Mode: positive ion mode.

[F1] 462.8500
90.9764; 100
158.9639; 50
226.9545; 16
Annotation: Reads as salt cluster ion (C4H8O10Cl2Na6K+). tR 7.1 min.

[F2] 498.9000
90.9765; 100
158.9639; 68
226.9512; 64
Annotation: Reads as salt cluster ion (C7H3O10F6Na6+). tR 7.1 min.

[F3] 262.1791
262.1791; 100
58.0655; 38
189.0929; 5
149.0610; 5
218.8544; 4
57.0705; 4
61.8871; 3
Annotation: Ion formula probably C16H24NO2+. A better scan would help confirm this. tR 7.2 min.
Possible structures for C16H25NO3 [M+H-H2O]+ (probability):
  30% Axomadol, COc1cccc(C2(O)CC(O)CCC2CN(C)C)c1
  70% other
Peak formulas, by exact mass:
  57.0705: C4H9+
  58.0655: C3H8N+
  262.1791: C16H24NO2+ (precursor)

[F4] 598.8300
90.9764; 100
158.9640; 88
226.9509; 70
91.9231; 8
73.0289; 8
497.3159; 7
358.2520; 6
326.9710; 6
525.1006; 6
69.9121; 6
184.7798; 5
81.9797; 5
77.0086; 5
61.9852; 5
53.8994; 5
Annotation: Likely inorganic or metal-containing ion. tR 7.2 min.

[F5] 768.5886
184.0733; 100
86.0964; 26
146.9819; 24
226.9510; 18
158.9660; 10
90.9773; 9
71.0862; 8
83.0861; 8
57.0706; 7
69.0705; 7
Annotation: Probably PC O-36:4, C44H82NO7P, as [M+H]+. tR 7.2 min.
Peak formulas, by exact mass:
  57.0706: C4H9+
  69.0705: C5H9+
  71.0862: C5H11+
  83.0861: C6H11+
  86.0964: C5H12N+
  184.0733: C5H15NO4P+

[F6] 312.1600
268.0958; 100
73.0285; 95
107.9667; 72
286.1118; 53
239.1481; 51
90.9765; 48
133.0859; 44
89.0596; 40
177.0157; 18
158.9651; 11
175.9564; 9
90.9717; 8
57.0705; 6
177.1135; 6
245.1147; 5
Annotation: Fragments with one fitting formula: 89.0596 C4H9O2+, 73.0285 C3H5O2+, 57.0705 C4H9+. Possible markers: 89.0596 (polyethylene glycol unit). Formula: undetermined. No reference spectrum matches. tR 7.2 min.

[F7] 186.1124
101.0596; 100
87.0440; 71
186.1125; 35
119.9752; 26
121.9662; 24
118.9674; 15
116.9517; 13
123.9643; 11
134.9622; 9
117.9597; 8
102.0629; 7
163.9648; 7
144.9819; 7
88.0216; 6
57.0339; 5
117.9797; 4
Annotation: Ion formula probably C9H16NO3+. tR 7.2 min.
Peak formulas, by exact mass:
  57.0339: C3H5O+
  87.0440: C4H7O2+ loss of C5H9NO
  101.0596: C5H9O2+ loss of C4H7NO
  186.1125: C9H16NO3+ (precursor)

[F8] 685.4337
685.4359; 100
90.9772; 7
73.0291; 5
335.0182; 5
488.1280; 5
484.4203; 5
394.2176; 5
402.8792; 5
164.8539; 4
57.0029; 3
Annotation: The ion is C42H63NaO4P+. This ion alone may not settle the call. tR 7.2 min.

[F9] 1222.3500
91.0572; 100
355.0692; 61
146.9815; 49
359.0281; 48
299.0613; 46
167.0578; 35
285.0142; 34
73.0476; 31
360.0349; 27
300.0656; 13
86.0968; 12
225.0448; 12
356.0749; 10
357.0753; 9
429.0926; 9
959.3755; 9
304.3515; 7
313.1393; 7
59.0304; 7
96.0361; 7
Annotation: Likely siloxane background ion. tR 7.2 min.

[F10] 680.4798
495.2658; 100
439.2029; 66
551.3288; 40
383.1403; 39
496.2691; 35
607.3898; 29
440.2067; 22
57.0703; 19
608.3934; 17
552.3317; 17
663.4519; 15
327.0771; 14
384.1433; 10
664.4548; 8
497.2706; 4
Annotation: Likely Tris(2,4-di-tert-butylphenyl)phosphate, CC(C)(C)c1ccc(OP(=O)(Oc2ccc(C(C)(C)C)cc2C(C)(C)C)Oc2ccc(C(C)(C)C)cc2C(C)(C)C)c(C(C)(C)C)c1 (C42H63O4P, [M+NH4]+). Class: Organic phosphoric acids and derivatives. tR 7.2 min.
Possible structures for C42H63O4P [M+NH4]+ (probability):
  86% Tris(2,4-di-tert-butylphenyl)phosphate, CC(C)(C)c1ccc(OP(=O)(Oc2ccc(C(C)(C)C)cc2C(C)(C)C)Oc2ccc(C(C)(C)C)cc2C(C)(C)C)c(C(C)(C)C)c1
  14% other
Peak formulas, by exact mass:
  57.0703: C4H9+ (*C(C)(C)C)
  327.0771: C18H16O4P+
  383.1403: C22H24O4P+
  439.2029: C26H32O4P+
  495.2658: C30H40O4P+
  551.3288: C34H48O4P+
  607.3898: C38H56O4P+ loss of C4H11N
  663.4519: C42H64O4P+ loss of NH3

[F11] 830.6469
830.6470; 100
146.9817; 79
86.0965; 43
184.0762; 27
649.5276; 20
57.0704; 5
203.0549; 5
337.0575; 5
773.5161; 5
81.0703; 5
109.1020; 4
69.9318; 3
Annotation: Fragments with one fitting formula: 109.1020 C8H13+, 86.0965 C5H12N+, 81.0703 C6H9+, 57.0704 C4H9+. Formula: undetermined. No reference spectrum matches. tR 7.2 min.

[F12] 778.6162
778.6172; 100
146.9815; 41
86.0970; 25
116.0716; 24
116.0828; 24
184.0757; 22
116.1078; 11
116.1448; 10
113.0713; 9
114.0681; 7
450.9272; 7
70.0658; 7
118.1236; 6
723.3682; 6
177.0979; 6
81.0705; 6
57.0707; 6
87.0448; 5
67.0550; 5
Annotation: Fragments with one fitting formula: 116.1078 C6H14NO+, 113.0713 C5H9N2O+, 87.0448 C4H7O2+, 86.0970 C5H12N+, 81.0705 C6H9+, 70.0658 C4H8N+, 67.0550 C5H7+, 57.0707 C4H9+. Possible markers: 70.0658 (proline immonium). Formula: undetermined. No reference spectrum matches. tR 7.2 min.

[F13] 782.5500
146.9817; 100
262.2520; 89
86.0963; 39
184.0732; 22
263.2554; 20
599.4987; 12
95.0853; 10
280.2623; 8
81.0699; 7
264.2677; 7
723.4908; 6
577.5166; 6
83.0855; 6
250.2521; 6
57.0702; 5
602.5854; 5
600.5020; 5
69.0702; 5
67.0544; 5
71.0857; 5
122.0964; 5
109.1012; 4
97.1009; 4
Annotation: Fragments with one fitting formula: 95.0853 C7H11+, 86.0963 C5H12N+, 83.0855 C6H11+, 81.0699 C6H9+, 69.0702 C5H9+, 67.0544 C5H7+, 57.0702 C4H9+. Formula: undetermined. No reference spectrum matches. tR 7.2 min.

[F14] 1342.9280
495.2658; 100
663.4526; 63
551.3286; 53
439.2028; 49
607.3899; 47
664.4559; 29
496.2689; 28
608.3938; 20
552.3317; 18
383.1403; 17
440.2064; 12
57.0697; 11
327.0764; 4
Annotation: Ion formula probably C84H130NO8P2+. This ion alone may not settle the call. Much of the strong signal is not assigned to this ion. tR 7.3 min.

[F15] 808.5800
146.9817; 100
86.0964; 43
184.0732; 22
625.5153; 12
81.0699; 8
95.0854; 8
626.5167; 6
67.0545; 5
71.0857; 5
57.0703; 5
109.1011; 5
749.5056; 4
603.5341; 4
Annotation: Ion C44H84NNaO8P+, likely [M+Na]+ of C44H84NO8P; structure open. Class: Glycerophospholipids. tR 7.3 min.
Peak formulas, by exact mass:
  57.0703: C4H9+
  67.0545: C5H7+
  71.0857: C5H11+
  81.0699: C6H9+
  86.0964: C5H12N+
  95.0854: C7H11+
  109.1011: C8H13+
  146.9817: C2H5NaO4P+
  749.5056: C41H75NaO8P+ loss of C3H9N

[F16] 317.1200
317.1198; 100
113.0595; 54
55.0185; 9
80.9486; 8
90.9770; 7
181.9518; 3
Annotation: Ion C12H22NaO8+, likely [M+Na]+ of C12H22O8; structure open. This ion alone may not settle the call. tR 7.3 min.
Peak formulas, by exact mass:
  55.0185: C3H3O+
  113.0595: C6H9O2+
  317.1198: C12H22NaO8+ (precursor)

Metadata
Species: Homo sapiens
Acquired on: Q Exactive
Preparation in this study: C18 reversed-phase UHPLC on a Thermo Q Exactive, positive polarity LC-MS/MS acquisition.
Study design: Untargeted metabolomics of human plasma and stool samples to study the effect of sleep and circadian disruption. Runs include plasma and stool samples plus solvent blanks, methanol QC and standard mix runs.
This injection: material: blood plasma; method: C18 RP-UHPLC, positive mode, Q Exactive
Data set: ONR HumanStudy
